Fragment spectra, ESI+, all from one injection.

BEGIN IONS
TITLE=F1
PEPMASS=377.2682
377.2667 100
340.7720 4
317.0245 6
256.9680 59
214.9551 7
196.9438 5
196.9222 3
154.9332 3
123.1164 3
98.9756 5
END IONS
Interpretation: Ion formula probably C21H38NaO4+. Another ion of the same compound would help confirm this. Retention time: 136 s.

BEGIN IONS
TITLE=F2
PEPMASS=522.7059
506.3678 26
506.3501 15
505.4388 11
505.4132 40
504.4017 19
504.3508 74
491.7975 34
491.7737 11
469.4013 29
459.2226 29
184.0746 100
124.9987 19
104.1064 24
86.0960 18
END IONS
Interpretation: Low-mass fragments fit 104.1064 C5H14NO+, 86.0960 C5H12N+. Retention time: 146 s.

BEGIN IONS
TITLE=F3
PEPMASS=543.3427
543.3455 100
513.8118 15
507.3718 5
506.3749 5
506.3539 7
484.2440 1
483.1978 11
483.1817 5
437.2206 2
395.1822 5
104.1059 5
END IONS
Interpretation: Ion formula probably C27H53NaO7P+. Another ion of the same compound would help confirm this. Retention time: 149 s.

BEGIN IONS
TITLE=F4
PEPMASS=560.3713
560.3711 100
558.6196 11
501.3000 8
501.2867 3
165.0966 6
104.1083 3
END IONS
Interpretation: Precursor loses C3H9N to 501.3000. Low-mass fragments fit 104.1083 C5H14NO+. Retention time: 165 s.

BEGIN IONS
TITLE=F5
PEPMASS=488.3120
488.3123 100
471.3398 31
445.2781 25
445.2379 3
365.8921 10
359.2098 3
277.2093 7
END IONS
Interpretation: Ion formula probably C23H48NNaO6P+. Retention time: 172 s.

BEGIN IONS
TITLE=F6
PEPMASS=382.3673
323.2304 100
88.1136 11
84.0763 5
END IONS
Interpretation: Ion formula probably C24H48NO2+. Retention time: 185 s.

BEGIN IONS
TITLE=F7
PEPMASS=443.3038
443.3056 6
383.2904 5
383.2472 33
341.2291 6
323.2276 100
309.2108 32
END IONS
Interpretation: Ranked ion formulas (unconfirmed): C30H39N2O+ (85% of fragment height). Retention time: 188 s.

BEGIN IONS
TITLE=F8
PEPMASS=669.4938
669.4926 100 precursor
610.4165 38
610.3860 2
565.3025 3
486.4282 43 C30H57NNaO2+
279.0906 4
END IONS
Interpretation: Likely the lipid SM 30:1;O2 (C35H71N2O6P, [M+Na]+). Another ion of the same compound would help confirm this. Estimated probability 0.77. Retention time: 261 s.

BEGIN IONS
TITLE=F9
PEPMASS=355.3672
355.3639 6
338.3437 100 C22H44NO+
321.3172 15
303.3065 10
240.2298 3
149.1308 5
121.1017 3
END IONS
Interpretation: Ion formula probably C22H47N2O+. Another ion of the same compound would help confirm this. Estimated probability 0.83. Retention time: 272 s.

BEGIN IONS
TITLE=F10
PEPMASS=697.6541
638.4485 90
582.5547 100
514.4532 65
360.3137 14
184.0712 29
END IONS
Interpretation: Ion formula probably C44H86N2NaO2+. This scan alone may not settle the call. Retention time: 273 s.

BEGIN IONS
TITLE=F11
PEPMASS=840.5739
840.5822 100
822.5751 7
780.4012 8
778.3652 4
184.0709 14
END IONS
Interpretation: Ion formula C46H83NO10P+; adduct and structure open. Retention time: 284 s.

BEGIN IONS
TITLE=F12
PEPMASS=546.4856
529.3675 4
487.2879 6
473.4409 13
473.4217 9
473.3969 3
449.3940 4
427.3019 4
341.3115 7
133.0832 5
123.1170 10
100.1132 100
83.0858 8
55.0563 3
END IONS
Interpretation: Low-mass fragments fit 123.1170 C9H15+, 100.1132 C6H14N+, 83.0858 C6H11+. Retention time: 325 s.

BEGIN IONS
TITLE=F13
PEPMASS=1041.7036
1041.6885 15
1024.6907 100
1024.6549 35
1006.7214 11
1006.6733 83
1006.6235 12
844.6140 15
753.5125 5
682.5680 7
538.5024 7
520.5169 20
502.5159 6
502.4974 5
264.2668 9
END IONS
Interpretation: Ion formula C52H101N2O18+; adduct and structure open. Another ion of the same compound would help confirm this. Retention time: 338 s.

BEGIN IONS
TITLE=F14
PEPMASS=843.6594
756.5582 100 C42H79NO8P+
703.5768 3
184.0746 16 C5H15NO4P+
120.0195 4
END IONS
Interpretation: Ion C47H92N2O8P+, likely [M+NH4]+ of C47H88NO8P; structure open. Estimated probability 0.81. Retention time: 348 s.

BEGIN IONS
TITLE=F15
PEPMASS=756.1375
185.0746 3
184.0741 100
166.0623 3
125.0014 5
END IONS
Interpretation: Ranked ion formulas (unconfirmed): C27H35NO22P+ (78% of fragment height). Retention time: 370 s.

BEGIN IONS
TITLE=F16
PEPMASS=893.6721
893.6745 9 precursor
806.5704 100 C46H81NO8P+
184.0752 11
END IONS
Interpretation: Ion formula probably C51H94N2O8P+. Retention time: 371 s.

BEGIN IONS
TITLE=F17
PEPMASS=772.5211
754.6089 13
754.5331 16
583.5513 52 C40H71O2+
582.5413 30
581.5648 11 C41H73O+
581.5358 17 C40H69O2+
580.5461 17
579.5406 41
388.2701 24
388.2523 9 C23H34NO4+
385.2737 78
185.0757 25
184.0724 100
124.9986 10
END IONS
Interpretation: Ion formula probably C45H75NO7P+. Estimated probability 0.67. Retention time: 373 s.

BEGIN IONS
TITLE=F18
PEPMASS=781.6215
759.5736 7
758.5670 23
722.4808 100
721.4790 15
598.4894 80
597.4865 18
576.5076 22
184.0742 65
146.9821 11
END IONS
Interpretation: Ion formula C45H86N2O6P+; adduct and structure open. Retention time: 377 s.

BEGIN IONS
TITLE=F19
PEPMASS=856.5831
856.5886 100 precursor
797.5373 2 C45H77NNaO7P+•
797.5090 17 C45H75NaO8P+
797.4838 2
769.5919 3
673.5249 10 C45H69O4+
572.3154 1 C30H48NNaO6P+
186.0758 1
184.0736 13
END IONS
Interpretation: Ion C48H84NNaO8P+, likely [M+Na]+ of C48H84NO8P; structure open. Likely class: Glycerophospholipids. Estimated probability 0.84. Retention time: 412 s.

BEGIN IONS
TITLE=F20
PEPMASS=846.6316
846.6388 100 precursor
808.5908 2
788.6084 64 C48H85O6P+•
787.6083 19 C48H84O6P+
749.5212 3
506.3562 2
184.0722 19
END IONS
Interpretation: Ion formula probably C50H89NO7P+. Estimated probability 0.83. Retention time: 419 s.

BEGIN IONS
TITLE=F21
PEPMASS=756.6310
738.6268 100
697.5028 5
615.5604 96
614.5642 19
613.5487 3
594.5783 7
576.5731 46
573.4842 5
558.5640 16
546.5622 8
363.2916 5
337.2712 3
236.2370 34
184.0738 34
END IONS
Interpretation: Precursor loses H2O to 738.6268, C6H12O6 to 576.5731. Retention time: 443 s.

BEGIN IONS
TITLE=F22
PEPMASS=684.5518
684.5602 100 precursor
667.5258 23
649.5211 76 C43H69O4+
387.2918 3 C25H39O3+
339.3056 10 C25H39+
339.2908 10 C21H39O3+
337.2825 38
337.2652 10
313.2513 12
189.1606 5
END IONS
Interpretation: Ion formula probably C43H74NO5+. Retention time: 445 s.

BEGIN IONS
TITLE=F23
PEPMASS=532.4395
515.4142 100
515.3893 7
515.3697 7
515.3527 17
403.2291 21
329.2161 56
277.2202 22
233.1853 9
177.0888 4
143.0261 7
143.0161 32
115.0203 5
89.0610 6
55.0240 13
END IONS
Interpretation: Precursor loses NH3 to 515.4142. Low-mass fragments fit 89.0610 C4H9O2+. Ranked ion formulas (unconfirmed): C30H62NO4S+ (40% of fragment height). Retention time: 456 s.

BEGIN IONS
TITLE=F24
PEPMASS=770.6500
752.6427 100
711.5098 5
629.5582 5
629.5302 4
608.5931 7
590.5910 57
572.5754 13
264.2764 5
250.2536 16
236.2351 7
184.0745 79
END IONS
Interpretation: Precursor loses H2O to 752.6427, C6H12O6 to 590.5910. Retention time: 457 s.

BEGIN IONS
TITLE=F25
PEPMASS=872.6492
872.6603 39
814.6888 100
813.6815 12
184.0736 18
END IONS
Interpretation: Ion formula probably C50H92NNaO7P+. Some main peaks are unassigned, so the spectrum may be mixed. Retention time: 465 s.

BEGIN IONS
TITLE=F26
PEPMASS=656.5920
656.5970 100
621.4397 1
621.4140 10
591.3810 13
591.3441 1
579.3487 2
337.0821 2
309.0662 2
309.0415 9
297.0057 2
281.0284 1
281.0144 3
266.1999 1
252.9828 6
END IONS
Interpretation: Ion formula C41H79NNaO3+; adduct and structure open. Another ion of the same compound would help confirm this. Retention time: 495 s.

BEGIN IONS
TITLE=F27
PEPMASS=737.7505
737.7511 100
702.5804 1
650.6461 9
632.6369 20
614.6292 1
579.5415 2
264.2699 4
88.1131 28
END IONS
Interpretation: Low-mass fragments fit 88.1131 C5H14N+. Ranked ion formulas (unconfirmed): C47H97N2O3+ (49% of fragment height). Retention time: 533 s.

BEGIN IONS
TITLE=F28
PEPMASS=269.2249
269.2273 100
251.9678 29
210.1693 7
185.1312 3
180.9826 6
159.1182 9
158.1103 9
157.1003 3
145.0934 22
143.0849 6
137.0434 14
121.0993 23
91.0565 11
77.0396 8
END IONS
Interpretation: Ion formula probably C20H29+. This scan alone may not settle the call. Retention time: 545 s.

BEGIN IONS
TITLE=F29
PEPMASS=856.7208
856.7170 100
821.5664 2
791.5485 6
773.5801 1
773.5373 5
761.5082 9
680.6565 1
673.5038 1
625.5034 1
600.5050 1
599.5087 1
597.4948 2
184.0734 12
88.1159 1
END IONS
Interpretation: Ion C50H99NO7P+, likely [M+H]+ of C50H98NO7P; structure open. Retention time: 546 s.

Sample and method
Run type: pooled QC
Method: QTOF positive mode
Data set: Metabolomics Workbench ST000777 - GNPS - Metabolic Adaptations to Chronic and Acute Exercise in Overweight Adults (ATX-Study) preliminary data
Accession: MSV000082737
